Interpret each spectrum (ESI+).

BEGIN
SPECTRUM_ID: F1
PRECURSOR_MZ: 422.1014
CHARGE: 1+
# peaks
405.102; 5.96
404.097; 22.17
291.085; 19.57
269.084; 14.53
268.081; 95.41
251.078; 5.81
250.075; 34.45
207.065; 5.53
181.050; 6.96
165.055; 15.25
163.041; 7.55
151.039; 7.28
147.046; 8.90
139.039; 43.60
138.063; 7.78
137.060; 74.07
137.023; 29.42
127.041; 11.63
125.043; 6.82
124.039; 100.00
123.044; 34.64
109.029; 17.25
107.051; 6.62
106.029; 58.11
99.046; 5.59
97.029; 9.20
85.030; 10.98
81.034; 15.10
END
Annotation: Ranked ion formulas (unconfirmed): C18H20N3O7S+ (score 0.79, explains 89%). The first would be C18H19N3O7S as [M+H]+. Assuming C18H20N3O7S+: fragment formulas: 291.085 C15H15O6+, 268.081 C12H14NO6+, 207.065 C11H11O4+, 181.050 C9H9O4+, 165.055 C9H9O3+, 151.039 C8H7O3+, 139.039 C7H7O3+, 137.060 C8H9O2+, 137.023 C7H5O3+, 124.039 C6H6NO2+, 123.044 C7H7O2+, 109.029 C6H5O2+, 106.029 C6H4NO+, 97.029 C5H5O2+, 81.034 C5H5O+. Elutes at 2.2 min.

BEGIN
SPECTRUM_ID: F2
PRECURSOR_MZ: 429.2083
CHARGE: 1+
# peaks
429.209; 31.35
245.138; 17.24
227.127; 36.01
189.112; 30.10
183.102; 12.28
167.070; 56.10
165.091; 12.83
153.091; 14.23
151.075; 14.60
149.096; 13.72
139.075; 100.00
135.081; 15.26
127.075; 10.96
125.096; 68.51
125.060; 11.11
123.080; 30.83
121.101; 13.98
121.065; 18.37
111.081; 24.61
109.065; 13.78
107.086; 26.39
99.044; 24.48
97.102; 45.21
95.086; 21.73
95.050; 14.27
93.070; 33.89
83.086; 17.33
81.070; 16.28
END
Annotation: Ranked ion formulas (unconfirmed): C16H33N2O11+ (score 0.35, explains 100%); C25H33O4S+ (score 0.18, explains 96%); C19H34NaO9+ (score 0.17, explains 100%). Fragments with one fitting formula: 149.096 C10H13O+, 127.075 C7H11O2+, 125.060 C7H9O2+, 121.065 C8H9O+, 111.081 C7H11O+, 109.065 C7H9O+, 107.086 C8H11+, 99.044 C5H7O2+, 97.102 C7H13+, 95.086 C7H11+, 95.050 C6H7O+, 93.070 C7H9+, 83.086 C6H11+, 81.070 C6H9+. Elutes at 3.5 min.

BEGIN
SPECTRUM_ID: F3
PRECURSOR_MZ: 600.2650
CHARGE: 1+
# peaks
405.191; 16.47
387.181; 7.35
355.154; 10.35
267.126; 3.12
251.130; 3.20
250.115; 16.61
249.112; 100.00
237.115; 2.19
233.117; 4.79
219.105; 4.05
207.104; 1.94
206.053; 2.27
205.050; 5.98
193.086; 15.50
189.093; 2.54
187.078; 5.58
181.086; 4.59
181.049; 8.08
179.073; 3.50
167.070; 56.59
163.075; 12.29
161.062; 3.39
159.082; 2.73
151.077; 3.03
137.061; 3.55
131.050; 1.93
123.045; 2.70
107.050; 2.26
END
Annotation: [M+NH4]+ of C28H38O13; probably Lyoniresinol 9'-glucoside, COc1cc(C2c3c(cc(OC)c(O)c3OC)CC(CO)C2COC2OC(CO)C(O)C(O)C2O)cc(OC)c1O or a near isomer. Elutes at 2.4 min.
Fragment ions: 163.075: C10H11O2+; 167.070: C9H11O3+; 181.049: C9H9O4+; 181.086: C10H13O3+; 193.086: C11H13O3+; 205.050: C11H9O4+; 233.117: C14H17O3+; 249.112: C14H17O4+; 387.181: C22H27O6+; 405.191: C22H29O7+
Chance of each structure for C28H38O13 [M+NH4]+: 0.37 Lyoniresinol 9'-glucoside, COc1cc(C2c3c(cc(OC)c(O)c3OC)CC(CO)C2COC2OC(CO)C(O)C(O)C2O)cc(OC)c1O; 0.04 5,5'-Dimethoxylariciresinol 4-O-glucoside, COc1cc(CC2COC(c3cc(OC)c(OC4OC(CO)C(O)C(O)C4O)c(OC)c3)C2CO)cc(OC)c1O; 0.59 not listed

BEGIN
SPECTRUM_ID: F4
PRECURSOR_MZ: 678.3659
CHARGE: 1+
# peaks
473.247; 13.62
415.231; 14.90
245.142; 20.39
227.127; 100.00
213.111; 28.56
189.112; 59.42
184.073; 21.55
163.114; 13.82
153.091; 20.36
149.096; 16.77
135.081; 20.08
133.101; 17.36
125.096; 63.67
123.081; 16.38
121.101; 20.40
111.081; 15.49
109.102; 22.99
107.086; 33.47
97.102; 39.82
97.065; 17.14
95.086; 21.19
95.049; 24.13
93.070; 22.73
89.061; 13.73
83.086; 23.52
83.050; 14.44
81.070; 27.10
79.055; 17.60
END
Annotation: Ranked ion formulas (unconfirmed): C32H56NO14+ (score 0.09, explains 96%). Fragments with one fitting formula: 149.096 C10H13O+, 133.101 C10H13+, 111.081 C7H11O+, 109.102 C8H13+, 107.086 C8H11+, 97.102 C7H13+, 97.065 C6H9O+, 95.086 C7H11+, 95.049 C6H7O+, 93.070 C7H9+, 83.086 C6H11+, 81.070 C6H9+, 79.055 C6H7+. Elutes at 4.6 min.

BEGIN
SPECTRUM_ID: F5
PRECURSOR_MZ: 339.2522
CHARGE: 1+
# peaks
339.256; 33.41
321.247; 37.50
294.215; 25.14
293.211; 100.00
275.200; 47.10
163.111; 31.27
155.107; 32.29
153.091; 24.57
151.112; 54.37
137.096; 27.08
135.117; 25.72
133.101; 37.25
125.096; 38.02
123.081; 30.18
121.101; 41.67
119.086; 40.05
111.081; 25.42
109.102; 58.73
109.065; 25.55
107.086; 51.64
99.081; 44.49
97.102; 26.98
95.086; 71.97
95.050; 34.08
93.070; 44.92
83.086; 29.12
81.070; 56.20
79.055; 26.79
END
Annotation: A weak lead: FA 18:3;O2 ethyl ester, C20H34O4, [M+H]+. Elutes at 5.0 min.
Fragment ions: 79.055: C6H7+; 81.070: C6H9+; 83.086: C6H11+; 93.070: C7H9+; 95.050: C6H7O+; 95.086: C7H11+; 97.102: C7H13+; 99.081: C6H11O+; 107.086: C8H11+; 109.065: C7H9O+; 109.102: C8H13+; 111.081: C7H11O+; 119.086: C9H11+; 133.101: C10H13+; 135.117: C10H15+; 137.096: C9H13O+; 151.112: C10H15O+; 153.091: C9H13O2+; 155.107: C9H15O2+; 163.111: C11H15O+; 275.200: C18H27O2+ (C2H8O2 lost); 293.211: C18H29O3+ (C2H6O lost); 339.256: C20H35O4+ (precursor)

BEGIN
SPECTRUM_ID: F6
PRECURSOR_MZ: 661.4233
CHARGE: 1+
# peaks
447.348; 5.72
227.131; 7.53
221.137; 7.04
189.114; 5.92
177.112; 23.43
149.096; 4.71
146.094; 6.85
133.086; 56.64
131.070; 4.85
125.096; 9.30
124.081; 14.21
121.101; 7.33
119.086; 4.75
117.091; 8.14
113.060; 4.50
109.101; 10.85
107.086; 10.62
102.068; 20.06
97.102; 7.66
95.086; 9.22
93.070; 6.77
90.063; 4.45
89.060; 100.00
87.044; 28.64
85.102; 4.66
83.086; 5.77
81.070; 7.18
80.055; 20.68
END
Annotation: Fragments with one fitting formula: 133.086 C6H13O3+, 117.091 C6H13O2+, 109.101 C8H13+, 107.086 C8H11+, 97.102 C7H13+, 95.086 C7H11+, 93.070 C7H9+, 89.060 C4H9O2+, 87.044 C4H7O2+, 83.086 C6H11+, 81.070 C6H9+. Possible markers: 133.086 (polyethylene glycol unit), 89.060 (polyethylene glycol unit). Elutes at 5.1 min.

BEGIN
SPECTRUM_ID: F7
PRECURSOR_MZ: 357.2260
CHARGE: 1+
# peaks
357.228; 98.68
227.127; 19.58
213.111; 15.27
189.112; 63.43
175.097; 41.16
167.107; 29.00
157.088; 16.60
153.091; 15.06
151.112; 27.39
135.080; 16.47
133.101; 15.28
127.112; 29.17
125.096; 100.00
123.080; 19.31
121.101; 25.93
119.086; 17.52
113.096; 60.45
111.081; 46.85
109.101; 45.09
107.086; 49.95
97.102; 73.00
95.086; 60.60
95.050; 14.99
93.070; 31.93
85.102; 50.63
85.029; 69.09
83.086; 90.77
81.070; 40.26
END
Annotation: Ranked ion formulas (unconfirmed): C19H33O6+ (score 0.67, explains 100%). The first would be C19H32O6 as [M+H]+. Assuming C19H33O6+: main product ions: 227.127 C12H19O4+, 213.111 C11H17O4+, 189.112 C9H17O4+, 175.097 C8H15O4+, 167.107 C10H15O2+, 153.091 C9H13O2+, 151.112 C10H15O+, 133.101 C10H13+, 127.112 C8H15O+, 119.086 C9H11+, 113.096 C7H13O+, 111.081 C7H11O+, 109.101 C8H13+, 107.086 C8H11+, 97.102 C7H13+, 95.086 C7H11+, 95.050 C6H7O+, 93.070 C7H9+, 85.102 C6H13+, 85.029 C4H5O2+, 83.086 C6H11+, 81.070 C6H9+. Elutes at 4.9 min.

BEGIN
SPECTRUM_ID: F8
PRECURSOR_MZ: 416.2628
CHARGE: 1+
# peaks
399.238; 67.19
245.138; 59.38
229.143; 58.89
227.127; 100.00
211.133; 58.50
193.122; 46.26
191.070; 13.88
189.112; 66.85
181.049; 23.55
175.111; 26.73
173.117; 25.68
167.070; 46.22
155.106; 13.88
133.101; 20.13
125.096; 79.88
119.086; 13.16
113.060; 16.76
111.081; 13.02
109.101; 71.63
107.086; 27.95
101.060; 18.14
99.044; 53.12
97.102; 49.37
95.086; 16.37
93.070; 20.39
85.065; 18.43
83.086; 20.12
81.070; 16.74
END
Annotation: Ion C21H38NO7+, likely [M+NH4]+ of C21H34O7; structure open. Elutes at 4.3 min.
Fragment ions: 81.070: C6H9+; 83.086: C6H11+; 85.065: C5H9O+; 93.070: C7H9+; 95.086: C7H11+; 97.102: C7H13+; 99.044: C5H7O2+; 101.060: C5H9O2+; 107.086: C8H11+; 109.101: C8H13+; 111.081: C7H11O+; 113.060: C6H9O2+; 119.086: C9H11+; 133.101: C10H13+; 155.106: C9H15O2+; 167.070: C9H11O3+; 173.117: C9H17O3+; 175.111: C12H15O+; 181.049: C9H9O4+; 189.112: C9H17O4+; 191.070: C11H11O3+; 193.122: C12H17O2+; 211.133: C12H19O3+; 227.127: C12H19O4+; 229.143: C12H21O4+; 245.138: C12H21O5+; 399.238: C21H35O7+ (NH3 lost)

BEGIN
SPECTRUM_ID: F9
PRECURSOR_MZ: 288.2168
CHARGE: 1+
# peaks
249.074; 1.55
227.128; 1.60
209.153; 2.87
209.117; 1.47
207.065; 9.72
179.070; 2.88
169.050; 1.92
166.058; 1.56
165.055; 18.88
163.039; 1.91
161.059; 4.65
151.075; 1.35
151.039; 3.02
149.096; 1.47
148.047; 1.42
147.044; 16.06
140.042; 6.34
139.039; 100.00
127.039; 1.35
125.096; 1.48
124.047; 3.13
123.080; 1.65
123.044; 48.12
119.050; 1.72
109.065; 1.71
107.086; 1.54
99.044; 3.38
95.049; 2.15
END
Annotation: Ion formula probably C15H30NO4+. This ion alone may not settle the call. Elutes at 2.0 min.
Fragment ions: 123.044: C7H7O2+; 139.039: C7H7O3+

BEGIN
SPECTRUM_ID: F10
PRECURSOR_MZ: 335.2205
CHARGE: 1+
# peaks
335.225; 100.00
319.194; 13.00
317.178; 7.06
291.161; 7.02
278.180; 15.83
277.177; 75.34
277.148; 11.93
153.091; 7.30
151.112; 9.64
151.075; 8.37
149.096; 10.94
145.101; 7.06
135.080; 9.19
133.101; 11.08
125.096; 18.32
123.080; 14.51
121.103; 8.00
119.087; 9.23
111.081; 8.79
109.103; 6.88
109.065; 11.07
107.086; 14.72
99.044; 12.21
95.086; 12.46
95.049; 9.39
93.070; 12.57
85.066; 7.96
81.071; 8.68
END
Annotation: Fragments with one fitting formula: 151.112 C10H15O+, 149.096 C10H13O+, 145.101 C11H13+, 133.101 C10H13+, 111.081 C7H11O+, 109.065 C7H9O+, 107.086 C8H11+, 99.044 C5H7O2+, 95.086 C7H11+, 95.049 C6H7O+, 93.070 C7H9+. Elutes at 3.5 min.

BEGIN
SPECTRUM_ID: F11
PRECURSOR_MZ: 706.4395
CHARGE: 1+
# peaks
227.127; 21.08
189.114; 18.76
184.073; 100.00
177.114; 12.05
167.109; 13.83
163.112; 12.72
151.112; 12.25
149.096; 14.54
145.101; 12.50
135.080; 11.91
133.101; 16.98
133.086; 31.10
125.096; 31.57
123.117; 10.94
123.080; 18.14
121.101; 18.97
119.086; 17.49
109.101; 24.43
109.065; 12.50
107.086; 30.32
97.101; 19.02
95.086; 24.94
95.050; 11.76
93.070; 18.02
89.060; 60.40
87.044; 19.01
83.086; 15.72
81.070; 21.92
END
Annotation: Fragments with one fitting formula: 163.112 C11H15O+, 151.112 C10H15O+, 149.096 C10H13O+, 145.101 C11H13+, 133.101 C10H13+, 133.086 C6H13O3+, 123.117 C9H15+, 119.086 C9H11+, 109.101 C8H13+, 109.065 C7H9O+, 107.086 C8H11+, 97.101 C7H13+, 95.086 C7H11+, 95.050 C6H7O+, 93.070 C7H9+, 89.060 C4H9O2+, 87.044 C4H7O2+, 83.086 C6H11+, 81.070 C6H9+. Possible markers: 133.086 (polyethylene glycol unit), 89.060 (polyethylene glycol unit). Elutes at 5.0 min.

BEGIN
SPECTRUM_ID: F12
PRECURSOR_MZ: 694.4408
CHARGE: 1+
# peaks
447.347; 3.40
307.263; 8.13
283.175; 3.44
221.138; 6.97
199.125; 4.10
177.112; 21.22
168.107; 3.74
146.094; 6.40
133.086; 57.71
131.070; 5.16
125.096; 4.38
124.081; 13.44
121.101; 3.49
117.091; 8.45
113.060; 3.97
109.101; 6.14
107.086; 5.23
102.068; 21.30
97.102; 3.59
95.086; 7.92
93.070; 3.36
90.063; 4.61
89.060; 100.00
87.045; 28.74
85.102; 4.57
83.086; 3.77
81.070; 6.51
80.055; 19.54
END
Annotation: Fragments with one fitting formula: 133.086 C6H13O3+, 131.070 C6H11O3+, 117.091 C6H13O2+, 109.101 C8H13+, 107.086 C8H11+, 95.086 C7H11+, 89.060 C4H9O2+, 87.045 C4H7O2+, 81.070 C6H9+. Possible markers: 133.086 (polyethylene glycol unit), 89.060 (polyethylene glycol unit). Elutes at 5.2 min.

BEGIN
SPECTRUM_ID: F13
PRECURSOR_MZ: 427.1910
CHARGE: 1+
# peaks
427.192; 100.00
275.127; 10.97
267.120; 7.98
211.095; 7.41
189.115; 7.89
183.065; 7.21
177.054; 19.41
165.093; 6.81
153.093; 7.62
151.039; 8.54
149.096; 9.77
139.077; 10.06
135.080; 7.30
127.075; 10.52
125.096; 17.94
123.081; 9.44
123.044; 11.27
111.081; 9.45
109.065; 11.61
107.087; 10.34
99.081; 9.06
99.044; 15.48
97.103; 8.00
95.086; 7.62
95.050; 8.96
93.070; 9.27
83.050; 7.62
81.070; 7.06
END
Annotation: Fragments with one fitting formula: 149.096 C10H13O+, 127.075 C7H11O2+, 123.044 C7H7O2+, 111.081 C7H11O+, 109.065 C7H9O+, 99.081 C6H11O+, 99.044 C5H7O2+, 95.086 C7H11+, 95.050 C6H7O+, 93.070 C7H9+, 83.050 C5H7O+, 81.070 C6H9+. Elutes at 3.6 min.

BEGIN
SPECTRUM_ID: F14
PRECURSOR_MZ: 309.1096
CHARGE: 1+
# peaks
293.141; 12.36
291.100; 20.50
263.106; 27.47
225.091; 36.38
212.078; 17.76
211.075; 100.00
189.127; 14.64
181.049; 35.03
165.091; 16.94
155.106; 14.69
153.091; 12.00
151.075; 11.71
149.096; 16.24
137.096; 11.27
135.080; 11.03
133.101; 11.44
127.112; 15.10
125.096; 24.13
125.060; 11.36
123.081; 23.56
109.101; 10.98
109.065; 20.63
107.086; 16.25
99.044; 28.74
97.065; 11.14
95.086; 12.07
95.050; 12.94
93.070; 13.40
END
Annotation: Ranked ion formulas (unconfirmed): C17H18NaO4+ (score 0.20, explains 86%). Losses from the precursor: H2O to 291.100. Fragments with one fitting formula: 137.096 C9H13O+, 133.101 C10H13+, 127.112 C8H15O+, 125.060 C7H9O2+, 109.101 C8H13+, 109.065 C7H9O+, 107.086 C8H11+, 99.044 C5H7O2+, 97.065 C6H9O+, 95.086 C7H11+, 95.050 C6H7O+, 93.070 C7H9+. Elutes at 2.4 min.

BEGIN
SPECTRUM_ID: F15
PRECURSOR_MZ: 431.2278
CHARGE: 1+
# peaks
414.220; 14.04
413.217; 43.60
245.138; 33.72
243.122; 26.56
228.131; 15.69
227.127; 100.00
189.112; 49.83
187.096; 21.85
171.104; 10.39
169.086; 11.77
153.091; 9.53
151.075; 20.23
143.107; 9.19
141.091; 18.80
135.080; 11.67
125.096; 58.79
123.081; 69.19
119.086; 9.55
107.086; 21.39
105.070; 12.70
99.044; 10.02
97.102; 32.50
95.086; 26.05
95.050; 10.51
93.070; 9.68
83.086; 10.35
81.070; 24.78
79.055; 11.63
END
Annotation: Ion formula probably C21H35O9+. Elutes at 3.8 min.
Fragment ions: 79.055: C6H7+; 81.070: C6H9+; 83.086: C6H11+; 93.070: C7H9+; 95.050: C6H7O+; 95.086: C7H11+; 97.102: C7H13+; 99.044: C5H7O2+; 105.070: C8H9+; 107.086: C8H11+; 119.086: C9H11+; 141.091: C8H13O2+; 143.107: C8H15O2+; 151.075: C9H11O2+; 153.091: C9H13O2+; 169.086: C9H13O3+; 187.096: C9H15O4+; 189.112: C9H17O4+; 227.127: C12H19O4+; 243.122: C12H19O5+; 245.138: C12H21O5+; 413.217: C21H33O8+ (H2O lost)

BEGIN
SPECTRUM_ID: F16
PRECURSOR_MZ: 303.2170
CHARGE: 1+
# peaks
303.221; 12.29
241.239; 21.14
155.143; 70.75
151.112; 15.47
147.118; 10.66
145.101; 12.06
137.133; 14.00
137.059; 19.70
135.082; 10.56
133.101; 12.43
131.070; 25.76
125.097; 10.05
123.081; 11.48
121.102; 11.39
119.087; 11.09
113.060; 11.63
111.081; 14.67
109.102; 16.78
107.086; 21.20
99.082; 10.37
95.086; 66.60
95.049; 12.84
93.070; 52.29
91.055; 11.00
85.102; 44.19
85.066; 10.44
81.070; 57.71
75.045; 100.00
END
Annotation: Ion formula probably C16H31O5+. Elutes at 4.5 min.
Fragment ions: 75.045: C3H7O2+; 81.070: C6H9+; 85.102: C6H13+; 93.070: C7H9+; 95.049: C6H7O+; 95.086: C7H11+; 107.086: C8H11+; 109.102: C8H13+; 111.081: C7H11O+; 113.060: C6H9O2+; 131.070: C6H11O3+; 133.101: C10H13+; 137.059: C8H9O2+; 137.133: C10H17+; 145.101: C11H13+; 151.112: C10H15O+; 155.143: C10H19O+

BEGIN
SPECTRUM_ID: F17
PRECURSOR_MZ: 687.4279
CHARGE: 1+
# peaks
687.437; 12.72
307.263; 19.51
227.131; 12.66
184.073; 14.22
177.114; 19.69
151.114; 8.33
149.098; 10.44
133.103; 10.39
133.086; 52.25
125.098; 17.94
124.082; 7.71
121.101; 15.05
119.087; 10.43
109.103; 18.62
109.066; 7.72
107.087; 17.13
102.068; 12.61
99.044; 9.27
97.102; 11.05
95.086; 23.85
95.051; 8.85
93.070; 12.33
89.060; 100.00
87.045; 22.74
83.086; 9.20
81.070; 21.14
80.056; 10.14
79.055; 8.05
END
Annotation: Fragments with one fitting formula: 133.086 C6H13O3+, 99.044 C5H7O2+, 97.102 C7H13+, 95.086 C7H11+, 93.070 C7H9+, 89.060 C4H9O2+, 83.086 C6H11+, 81.070 C6H9+, 79.055 C6H7+. Possible markers: 133.086 (polyethylene glycol unit), 89.060 (polyethylene glycol unit). Elutes at 5.1 min.

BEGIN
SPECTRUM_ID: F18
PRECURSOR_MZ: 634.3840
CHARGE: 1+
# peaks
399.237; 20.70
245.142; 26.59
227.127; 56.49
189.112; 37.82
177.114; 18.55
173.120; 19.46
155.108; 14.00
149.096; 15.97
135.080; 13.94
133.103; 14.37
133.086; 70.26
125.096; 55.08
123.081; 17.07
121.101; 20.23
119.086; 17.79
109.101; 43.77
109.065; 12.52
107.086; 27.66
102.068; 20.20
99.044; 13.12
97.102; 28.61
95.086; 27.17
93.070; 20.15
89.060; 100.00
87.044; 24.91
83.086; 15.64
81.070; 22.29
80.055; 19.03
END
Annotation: Fragments with one fitting formula: 133.086 C6H13O3+, 119.086 C9H11+, 109.101 C8H13+, 109.065 C7H9O+, 107.086 C8H11+, 99.044 C5H7O2+, 97.102 C7H13+, 95.086 C7H11+, 93.070 C7H9+, 89.060 C4H9O2+, 87.044 C4H7O2+, 83.086 C6H11+, 81.070 C6H9+. Possible markers: 133.086 (polyethylene glycol unit), 89.060 (polyethylene glycol unit). Elutes at 4.9 min.

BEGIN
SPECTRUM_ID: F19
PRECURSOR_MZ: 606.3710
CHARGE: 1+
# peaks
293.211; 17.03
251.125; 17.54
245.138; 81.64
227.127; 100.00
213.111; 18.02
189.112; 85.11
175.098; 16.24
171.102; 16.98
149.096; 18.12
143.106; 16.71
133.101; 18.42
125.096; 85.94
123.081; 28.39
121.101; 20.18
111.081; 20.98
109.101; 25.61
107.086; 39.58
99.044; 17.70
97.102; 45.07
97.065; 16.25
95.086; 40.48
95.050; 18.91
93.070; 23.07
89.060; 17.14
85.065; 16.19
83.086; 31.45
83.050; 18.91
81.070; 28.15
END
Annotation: Fragments with one fitting formula: 171.102 C9H15O3+, 133.101 C10H13+, 111.081 C7H11O+, 109.101 C8H13+, 107.086 C8H11+, 99.044 C5H7O2+, 97.102 C7H13+, 97.065 C6H9O+, 95.086 C7H11+, 95.050 C6H7O+, 93.070 C7H9+, 89.060 C4H9O2+, 85.065 C5H9O+, 83.086 C6H11+, 83.050 C5H7O+, 81.070 C6H9+. Possible markers: 89.060 (polyethylene glycol unit). Elutes at 4.5 min.

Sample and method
Organism: Homo sapiens
Mass spectrometer: Q Exactive
Preparation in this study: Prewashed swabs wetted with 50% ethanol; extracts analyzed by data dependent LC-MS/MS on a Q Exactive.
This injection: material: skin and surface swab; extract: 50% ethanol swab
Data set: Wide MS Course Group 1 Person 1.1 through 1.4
